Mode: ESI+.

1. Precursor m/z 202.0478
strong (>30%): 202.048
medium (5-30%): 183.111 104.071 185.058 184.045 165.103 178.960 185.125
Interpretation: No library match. No formula scored well. Mass differences fit H3PO4 to 104.071. Small ions: 104.071 C4H10NO2+. Observed at 68 s.

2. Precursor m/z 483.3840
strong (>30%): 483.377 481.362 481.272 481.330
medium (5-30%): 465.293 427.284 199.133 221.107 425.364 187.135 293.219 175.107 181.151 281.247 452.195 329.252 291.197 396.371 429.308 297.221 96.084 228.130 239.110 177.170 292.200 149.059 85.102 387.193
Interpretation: Ion formula probably C30H52NaO3+. This ion alone may not settle the call. Observed at 452 s.

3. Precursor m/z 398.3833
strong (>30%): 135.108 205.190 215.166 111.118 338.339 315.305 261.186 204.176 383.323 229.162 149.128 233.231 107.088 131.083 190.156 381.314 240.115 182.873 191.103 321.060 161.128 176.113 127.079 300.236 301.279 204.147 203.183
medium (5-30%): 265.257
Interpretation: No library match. No formula scored well. Small ions: 111.118 C8H15+. Observed at 497 s.

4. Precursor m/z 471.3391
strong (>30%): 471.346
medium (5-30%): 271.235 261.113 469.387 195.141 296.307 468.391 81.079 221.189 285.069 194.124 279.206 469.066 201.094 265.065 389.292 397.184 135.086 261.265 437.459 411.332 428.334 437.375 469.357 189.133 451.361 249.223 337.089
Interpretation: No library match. No formula scored well. Mass differences fit HNCO to 428.334. Observed at 525 s.

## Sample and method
Source: Homo sapiens
MS platform: maXis
Study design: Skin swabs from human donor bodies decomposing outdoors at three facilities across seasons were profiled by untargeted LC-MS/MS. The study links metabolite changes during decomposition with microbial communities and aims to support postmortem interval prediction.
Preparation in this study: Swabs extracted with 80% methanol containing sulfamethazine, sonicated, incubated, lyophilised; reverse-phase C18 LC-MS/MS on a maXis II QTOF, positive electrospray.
Material: skin swab
Clinical group: deceased
Extract: 80% methanol
Treatment: decomposition of donor body outdoors
Method: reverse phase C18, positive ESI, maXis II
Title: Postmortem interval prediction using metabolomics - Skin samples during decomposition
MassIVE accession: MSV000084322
